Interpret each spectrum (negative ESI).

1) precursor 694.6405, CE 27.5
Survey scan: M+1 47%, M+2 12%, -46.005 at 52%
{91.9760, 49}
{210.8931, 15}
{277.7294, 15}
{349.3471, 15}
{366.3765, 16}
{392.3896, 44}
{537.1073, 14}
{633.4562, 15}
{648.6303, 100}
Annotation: Reads as inorganic or metal-containing ion. Eluted at 17.8 min.

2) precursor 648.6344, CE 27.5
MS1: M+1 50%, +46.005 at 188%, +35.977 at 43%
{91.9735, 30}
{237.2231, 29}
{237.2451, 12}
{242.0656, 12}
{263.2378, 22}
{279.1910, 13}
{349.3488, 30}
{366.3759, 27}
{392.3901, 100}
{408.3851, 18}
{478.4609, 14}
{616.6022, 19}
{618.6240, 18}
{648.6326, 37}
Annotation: Precursor loses CH2O to 618.6240. Probably Cer 42:1;O2, C42H83NO3, as [M-H]-. Another ion of the same compound would help confirm this. Eluted at 17.8 min.

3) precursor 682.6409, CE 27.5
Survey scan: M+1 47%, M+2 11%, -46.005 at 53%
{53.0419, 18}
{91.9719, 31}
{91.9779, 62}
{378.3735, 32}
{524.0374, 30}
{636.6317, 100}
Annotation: The ion is C42H84NO5-. A better scan would help confirm this. Much of the strong signal is not assigned to this ion. Eluted at 17.9 min.

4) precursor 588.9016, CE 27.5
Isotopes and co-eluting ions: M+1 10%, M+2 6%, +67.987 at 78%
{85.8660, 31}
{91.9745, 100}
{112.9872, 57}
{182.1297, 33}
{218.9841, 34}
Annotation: Reads as inorganic or metal-containing ion. Eluted at 17.9 min.

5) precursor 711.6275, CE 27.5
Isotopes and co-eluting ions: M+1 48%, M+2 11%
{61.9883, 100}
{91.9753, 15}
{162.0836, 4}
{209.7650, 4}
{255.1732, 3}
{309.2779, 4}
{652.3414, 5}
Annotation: Candidate ion formulas, none certain: C42H83N2O6- 0.12. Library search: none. Eluted at 18.0 min.

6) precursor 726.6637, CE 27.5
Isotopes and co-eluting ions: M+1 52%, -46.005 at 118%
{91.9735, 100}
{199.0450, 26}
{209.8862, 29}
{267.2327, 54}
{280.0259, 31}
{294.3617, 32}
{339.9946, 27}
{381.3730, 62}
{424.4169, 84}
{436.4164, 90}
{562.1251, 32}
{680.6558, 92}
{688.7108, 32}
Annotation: Tentative composition C44H88NO6-. Likely class: Sphingolipids. A better scan would help confirm this. Eluted at 18.0 min.

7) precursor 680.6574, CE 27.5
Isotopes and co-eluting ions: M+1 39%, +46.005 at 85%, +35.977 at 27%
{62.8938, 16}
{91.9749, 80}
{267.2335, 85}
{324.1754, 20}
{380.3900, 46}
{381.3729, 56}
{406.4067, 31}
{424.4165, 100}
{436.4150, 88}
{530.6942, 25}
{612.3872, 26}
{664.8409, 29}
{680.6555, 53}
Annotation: Fragments: 436.4150 C28H54NO2-, 424.4165 C27H54NO2-, 267.2335 C17H31O2-. A weak lead: Cer 43:0;O3, C43H87NO4, [M-H]-. Eluted at 18.0 min.

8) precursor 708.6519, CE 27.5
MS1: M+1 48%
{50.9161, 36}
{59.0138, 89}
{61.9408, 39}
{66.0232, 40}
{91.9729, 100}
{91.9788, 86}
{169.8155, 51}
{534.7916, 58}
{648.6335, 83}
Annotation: Precursor loses C2H4O2 to 648.6335. Tentative composition C44H86NO5-. Much of the strong signal is not assigned to this ion. Eluted at 18.0 min.

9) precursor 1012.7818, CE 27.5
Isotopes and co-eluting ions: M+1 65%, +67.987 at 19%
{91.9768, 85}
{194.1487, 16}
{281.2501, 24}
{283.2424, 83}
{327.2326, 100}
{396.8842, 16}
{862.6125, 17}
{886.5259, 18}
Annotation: Tentative composition C61H107NO8P-. A better scan would help confirm this. Eluted at 18.2 min.
Candidates for C61H108NO8P [M-H]-, with the chance of each: CCC=CCC=CCC=CCC=CCC=CCC=CCCC(=O)OC(COC=CCCCCCCCCCCCCCCCC)COP(=O)(O)OCCNC(=O)CCCCCCCCCCCCCCC, p=0.07; CCC=CCC=CCC=CCC=CCC=CCC=CCCC(=O)OC(COC=CCCCCCCCCCCCCCC)COP(=O)(O)OCCNC(=O)CCCCCCCCCCCCCCCCC, p=0.07; other, p=0.86

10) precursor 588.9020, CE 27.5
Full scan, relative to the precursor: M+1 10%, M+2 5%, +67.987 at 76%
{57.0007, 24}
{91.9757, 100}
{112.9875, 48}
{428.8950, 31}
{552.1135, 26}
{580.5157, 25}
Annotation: Reads as inorganic or metal-containing ion. Eluted at 18.3 min.

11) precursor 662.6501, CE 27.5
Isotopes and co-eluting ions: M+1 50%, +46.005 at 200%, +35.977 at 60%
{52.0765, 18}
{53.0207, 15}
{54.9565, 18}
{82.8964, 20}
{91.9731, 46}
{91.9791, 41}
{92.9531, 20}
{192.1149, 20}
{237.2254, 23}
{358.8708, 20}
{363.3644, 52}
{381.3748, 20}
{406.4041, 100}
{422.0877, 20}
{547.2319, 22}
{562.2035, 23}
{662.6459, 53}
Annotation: The ion is C43H84NO3-. A better scan would help confirm this. Eluted at 18.3 min.

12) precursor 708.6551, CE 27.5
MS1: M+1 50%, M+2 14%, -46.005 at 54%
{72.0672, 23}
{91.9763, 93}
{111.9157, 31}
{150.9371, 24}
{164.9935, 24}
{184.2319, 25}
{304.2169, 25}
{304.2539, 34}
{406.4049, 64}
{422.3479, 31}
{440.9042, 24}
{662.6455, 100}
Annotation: Tentative composition C44H86NO5-. A better scan would help confirm this. Eluted at 18.5 min.

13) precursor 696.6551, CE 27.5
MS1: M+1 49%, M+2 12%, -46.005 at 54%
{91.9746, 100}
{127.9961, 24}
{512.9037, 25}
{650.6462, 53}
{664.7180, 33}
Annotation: Tentative composition C43H86NO5-. Eluted at 18.5 min.

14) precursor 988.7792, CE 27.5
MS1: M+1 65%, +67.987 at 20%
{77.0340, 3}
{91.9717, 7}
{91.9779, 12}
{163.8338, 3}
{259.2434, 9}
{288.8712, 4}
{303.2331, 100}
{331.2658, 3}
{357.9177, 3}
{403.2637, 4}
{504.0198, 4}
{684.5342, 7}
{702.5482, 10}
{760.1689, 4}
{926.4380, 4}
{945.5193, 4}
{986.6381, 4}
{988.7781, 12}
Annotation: Likely formula C59H108NO8P ([M-H]-, ion C59H107NO8P-). Likely class: Glycerophospholipids. Eluted at 18.6 min.
Candidates for C59H108NO8P [M-H]-, with the chance of each: CCCCCC=CCC=CCC=CCC=CCCCC(=O)OC(COC=CCCCCCCCCCCCCCC)COP(=O)(O)OCCNC(=O)CCCCCCCCCCCCCCCCC, p=0.10; CCC=CCC=CCC=CCC=CCCCCCCC(=O)OC(COC=CCCCCCCCCCCCCCCCCCC)COP(=O)(O)OCCNC(=O)CCCCCCCCCCCCC, p=0.06; CCCCCC=CCC=CCC=CCC=CCCCC(=O)OC(COC=CCCCCCCCCCCCCCCCC)COP(=O)(O)OCCNC(=O)CCCCCCCCCCCCCCC, p=0.05; CCC=CCC=CCC=CCC=CCCCCCCC(=O)OC(COC=CCCCCCCCCCCCCCCCCCCCCCCCC)COP(=O)(O)OCCNC(=O)CCCCCCC, p=0.05; CCC=CCC=CCC=CCC=CCCCCCCC(=O)OC(COC=CCCCCCCCCCCCCCCCCCCCC)COP(=O)(O)OCCNC(=O)CCCCCCCCCCC, p=0.04; other, p=0.70

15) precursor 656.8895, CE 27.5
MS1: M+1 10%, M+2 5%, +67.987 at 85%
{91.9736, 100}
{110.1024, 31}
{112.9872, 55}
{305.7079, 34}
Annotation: Reads as inorganic or metal-containing ion. Eluted at 18.6 min.

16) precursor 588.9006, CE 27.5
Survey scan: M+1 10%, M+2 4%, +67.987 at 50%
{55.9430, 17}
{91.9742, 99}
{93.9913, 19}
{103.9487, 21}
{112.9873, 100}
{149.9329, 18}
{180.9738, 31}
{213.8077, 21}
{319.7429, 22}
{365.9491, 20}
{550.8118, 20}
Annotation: Reads as inorganic or metal-containing ion. A better scan would help confirm this. Eluted at 18.7 min.

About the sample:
Organism: Mus musculus
Acquired on: Thermo Q Exactive Orbitrap
Sample: treatment: dimethyl fumarate; material: blood plasma; medium: linoleic acid-enriched diet; diet: LA; chromatography: Reversed phase; Thermo Acclaim C30 (150 x 2.1mm,3um); sample source: Plasma
Dataset: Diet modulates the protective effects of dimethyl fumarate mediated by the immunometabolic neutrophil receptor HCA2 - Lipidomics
